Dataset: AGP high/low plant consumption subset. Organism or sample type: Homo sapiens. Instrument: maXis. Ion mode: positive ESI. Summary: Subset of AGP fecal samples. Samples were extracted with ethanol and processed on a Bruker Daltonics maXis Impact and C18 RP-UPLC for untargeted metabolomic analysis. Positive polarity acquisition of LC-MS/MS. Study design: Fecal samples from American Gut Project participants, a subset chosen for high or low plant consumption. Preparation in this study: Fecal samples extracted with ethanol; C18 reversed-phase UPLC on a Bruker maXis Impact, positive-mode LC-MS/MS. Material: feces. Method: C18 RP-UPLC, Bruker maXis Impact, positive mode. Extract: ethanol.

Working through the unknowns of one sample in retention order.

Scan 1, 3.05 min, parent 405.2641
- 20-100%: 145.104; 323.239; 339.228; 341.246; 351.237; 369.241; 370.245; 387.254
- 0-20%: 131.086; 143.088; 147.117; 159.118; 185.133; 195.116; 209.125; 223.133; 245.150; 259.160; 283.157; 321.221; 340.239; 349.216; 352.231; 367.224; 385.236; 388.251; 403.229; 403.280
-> C24H37O5+; most likely C24H36O5 as [M+H]+. No structure assigned.

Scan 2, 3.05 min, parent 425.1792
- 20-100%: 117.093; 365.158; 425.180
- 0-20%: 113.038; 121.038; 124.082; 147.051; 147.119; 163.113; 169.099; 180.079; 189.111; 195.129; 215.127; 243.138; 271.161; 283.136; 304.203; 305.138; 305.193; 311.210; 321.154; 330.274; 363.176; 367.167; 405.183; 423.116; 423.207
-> Losses from the precursor: C2H4O2 to 365.158. Fragments with one fitting formula: 113.038 C9H5+. Formula: undetermined. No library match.

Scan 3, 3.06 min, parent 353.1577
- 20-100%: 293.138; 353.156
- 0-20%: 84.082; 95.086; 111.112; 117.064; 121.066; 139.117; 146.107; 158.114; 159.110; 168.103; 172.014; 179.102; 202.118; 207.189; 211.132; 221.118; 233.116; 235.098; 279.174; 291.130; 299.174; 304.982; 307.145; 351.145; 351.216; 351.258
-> Losses from the precursor: C2H4O2 to 293.138. Fragments with one fitting formula: 95.086 C7H11+. Formula: undetermined. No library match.

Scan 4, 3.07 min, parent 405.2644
- 20-100%: 351.231; 369.244 [C24H33O3+ loss of 2 H2O]; 387.253 [C24H35O4+ loss of H2O]
- 0-20%: 89.061; 107.083; 131.086 [C10H11+]; 147.117 [C11H15+]; 159.116 [C12H15+]; 169.102 [C13H13+]; 195.118; 197.133 [C15H17+]; 199.144; 255.180; 257.160; 269.157; 287.126; 323.244; 327.229; 333.220; 341.249 [C23H33O2+ loss of CH2O2 + H2O]; 342.250; 352.241; 368.233; 370.247; 386.269; 388.262 [C24H36O4+•]; 403.140; 403.226
-> C24H37O5+; most likely C24H36O5 as [M+H]+. No structure assigned. Class: Steroids and steroid derivatives. Confidence 0.78.
Ranked candidates for C24H36O5 [M+H]+: 0.09 2beta,3beta-Dihydroxy-6-oxo-5alpha-chol-7-en-24-oic acid, CC(CCC(=O)O)C1CCC2C3=CC(=O)C4CC(O)C(O)CC4(C)C3CCC21C | 0.07 3alpha-Hydroxy-1,7-dioxo-5beta-cholan-24-oic Acid, CC(CCC(=O)O)C1CCC2C3C(=O)CC4CC(O)CC(=O)C4(C)C3CCC12C | 0.84 not listed

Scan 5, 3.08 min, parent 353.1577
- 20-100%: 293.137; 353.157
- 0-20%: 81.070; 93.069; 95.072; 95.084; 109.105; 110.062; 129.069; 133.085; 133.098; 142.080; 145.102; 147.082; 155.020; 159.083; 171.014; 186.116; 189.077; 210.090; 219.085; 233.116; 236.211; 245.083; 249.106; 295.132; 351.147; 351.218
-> Composition C16H26NaO7+; not identified further. This scan alone may not settle the call.

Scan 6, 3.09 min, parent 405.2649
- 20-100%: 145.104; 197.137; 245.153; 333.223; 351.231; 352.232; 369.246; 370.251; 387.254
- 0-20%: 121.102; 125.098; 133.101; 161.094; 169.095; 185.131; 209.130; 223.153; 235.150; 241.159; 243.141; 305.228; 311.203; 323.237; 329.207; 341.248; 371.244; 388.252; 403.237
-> C24H37O5+; most likely C24H36O5 as [M+H]+. No structure assigned.

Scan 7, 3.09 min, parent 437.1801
- 20-100%: 235.133 [C14H19O3+]; 377.160 [C20H25O7+ loss of C2H4O2]; 437.180
- 0-20%: 91.055 [C7H7+]; 107.069; 117.070 [C9H9+]; 119.086 [C9H11+]; 128.064; 129.071; 131.055; 131.085 [C10H11+]; 133.062; 133.102 [C10H13+]; 137.094; 143.084; 157.104; 175.118; 179.111; 195.168; 217.102 [C17H13+]; 307.171; 317.139 [C18H21O5+]; 318.147; 373.077; 378.166; 381.297; 400.881; 435.262
-> Tentative composition C22H29O9+. Confidence 0.71.

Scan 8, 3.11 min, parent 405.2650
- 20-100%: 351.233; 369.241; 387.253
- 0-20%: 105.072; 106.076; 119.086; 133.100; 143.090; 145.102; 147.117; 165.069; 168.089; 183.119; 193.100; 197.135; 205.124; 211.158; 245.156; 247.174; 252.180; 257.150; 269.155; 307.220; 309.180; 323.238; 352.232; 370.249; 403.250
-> Composition C24H37O5+; not identified further. This scan alone may not settle the call.

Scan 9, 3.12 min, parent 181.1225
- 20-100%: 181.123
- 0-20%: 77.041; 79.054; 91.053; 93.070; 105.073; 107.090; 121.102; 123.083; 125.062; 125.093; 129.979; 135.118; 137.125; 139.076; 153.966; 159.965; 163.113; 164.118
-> C11H17O2+; most likely C11H16O2 as [M+H]+. No structure assigned.

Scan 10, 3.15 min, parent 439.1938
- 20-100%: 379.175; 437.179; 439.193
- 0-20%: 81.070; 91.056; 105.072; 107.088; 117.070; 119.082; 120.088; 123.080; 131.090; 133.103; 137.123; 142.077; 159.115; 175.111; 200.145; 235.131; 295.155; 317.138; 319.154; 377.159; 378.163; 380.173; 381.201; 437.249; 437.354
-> Tentative composition C20H32NaO9+.

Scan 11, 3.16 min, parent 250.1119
- 20-100%: 134.046 [C5H4N5+]; 182.049 [C6H8N5S+ loss of C5H8]; 250.112 [C11H16N5S+ precursor]
- 0-20%: 77.040; 83.090; 91.058; 93.072; 125.004; 128.067; 135.051; 140.024; 141.059; 141.078; 150.005; 152.053; 156.012; 165.023 [C6H5N4S+ loss of C5H11N]; 183.051; 193.074; 194.054; 195.049; 195.117; 201.077
-> C11H16N5S+; most likely C11H15N5S as [M+H]+. No structure assigned. This scan alone may not settle the call. Confidence 0.77.
Ranked candidates for C11H15N5S [M+H]+: 0.11 N-(3-methylbut-2-enyl)-2-methylsulfanyl-7H-purin-6-amine, CSc1nc(NCC=C(C)C)c2[nH]cnc2n1 | 0.89 not listed

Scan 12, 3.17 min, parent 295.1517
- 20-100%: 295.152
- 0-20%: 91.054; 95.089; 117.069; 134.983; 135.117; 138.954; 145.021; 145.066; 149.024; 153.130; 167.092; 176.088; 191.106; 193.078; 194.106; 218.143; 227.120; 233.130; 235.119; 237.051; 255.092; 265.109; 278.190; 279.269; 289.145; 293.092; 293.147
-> Composition C14H24NaO5+; not identified further. This scan alone may not settle the call.

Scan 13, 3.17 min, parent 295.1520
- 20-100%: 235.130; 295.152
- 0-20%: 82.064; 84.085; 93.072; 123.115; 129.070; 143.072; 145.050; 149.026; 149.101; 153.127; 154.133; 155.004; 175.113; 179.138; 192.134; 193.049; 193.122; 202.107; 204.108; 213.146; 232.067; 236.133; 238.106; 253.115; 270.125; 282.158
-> Tentative composition C14H24NaO5+.

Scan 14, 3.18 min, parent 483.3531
- 20-100%: 117.091 [C6H13O2+]; 175.133 [C9H19O3+]; 481.262
- 0-20%: 95.048; 95.086 [C7H11+]; 104.106; 115.074; 151.087; 166.092; 173.081 [C8H13O4+]; 191.064; 197.146; 212.166; 226.166; 228.113; 233.174; 244.136; 251.080; 278.143; 279.094; 289.143; 312.132; 331.100; 332.986; 423.192; 443.247; 459.069; 477.077
-> [M+H]+ of C24H50O9, probably PPG (8), CC(O)COC(C)COC(C)COC(C)COC(C)COC(C)COC(C)COC(C)CO. Confidence 0.83.
Ranked candidates for C24H50O9 [M+H]+: 0.83 PPG (8), CC(O)COC(C)COC(C)COC(C)COC(C)COC(C)COC(C)COC(C)CO | 0.04 CC(O)COC(C)COC(C)COC(C)COCC(C)OCC(C)OCC(C)OCC(C)O | 0.13 not listed

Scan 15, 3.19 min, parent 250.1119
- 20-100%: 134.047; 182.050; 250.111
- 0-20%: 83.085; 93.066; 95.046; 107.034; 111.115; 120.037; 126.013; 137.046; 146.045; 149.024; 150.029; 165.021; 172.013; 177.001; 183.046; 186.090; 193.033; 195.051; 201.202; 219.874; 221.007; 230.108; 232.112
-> Losses from the precursor: C5H8 to 182.050. Formula: undetermined. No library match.

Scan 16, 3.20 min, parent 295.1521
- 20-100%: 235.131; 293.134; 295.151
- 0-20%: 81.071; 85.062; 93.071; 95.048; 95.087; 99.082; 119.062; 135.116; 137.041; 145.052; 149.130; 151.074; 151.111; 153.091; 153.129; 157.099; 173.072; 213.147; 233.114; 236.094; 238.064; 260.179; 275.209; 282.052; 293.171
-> Composition C14H24NaO5+; not identified further. This scan alone may not settle the call.

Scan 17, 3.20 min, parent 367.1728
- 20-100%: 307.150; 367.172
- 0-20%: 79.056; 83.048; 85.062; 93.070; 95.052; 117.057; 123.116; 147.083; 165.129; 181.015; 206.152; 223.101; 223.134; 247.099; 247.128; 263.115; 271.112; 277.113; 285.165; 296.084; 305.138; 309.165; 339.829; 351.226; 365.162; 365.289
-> Tentative composition C17H28NaO7+. This scan alone may not settle the call.

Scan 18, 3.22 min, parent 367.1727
- 20-100%: 307.152 [C15H24NaO5+ loss of C2H4O2]; 367.172 [C17H28NaO7+ precursor]
- 0-20%: 81.068; 105.045; 105.071; 107.086 [C8H11+]; 109.101 [C8H13+]; 149.098; 150.137; 165.124; 170.073; 181.126; 183.842; 192.102; 195.098; 213.047; 225.144; 247.131 [C13H20NaO3+]; 259.171; 264.046; 267.180; 269.053; 308.157; 309.165; 316.177; 349.262; 365.158; 365.280
-> Tentative composition C17H28NaO7+. Confidence 0.81.

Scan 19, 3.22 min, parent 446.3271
- 20-100%: 128.069; 428.318 [C27H42NO3+ loss of H2O]; 429.318
- 0-20%: 95.086; 100.080; 119.085 [C9H11+]; 121.101; 147.116; 149.028; 157.099; 161.100; 161.132; 162.138; 170.108; 175.115; 183.116; 185.132; 193.051; 197.129; 213.161; 237.074; 271.204; 272.212; 329.216; 385.077; 412.298; 430.325; 444.351
-> Tentative composition C27H44NO4+. Class: Steroids and steroid derivatives. This scan alone may not settle the call. Confidence 0.89.
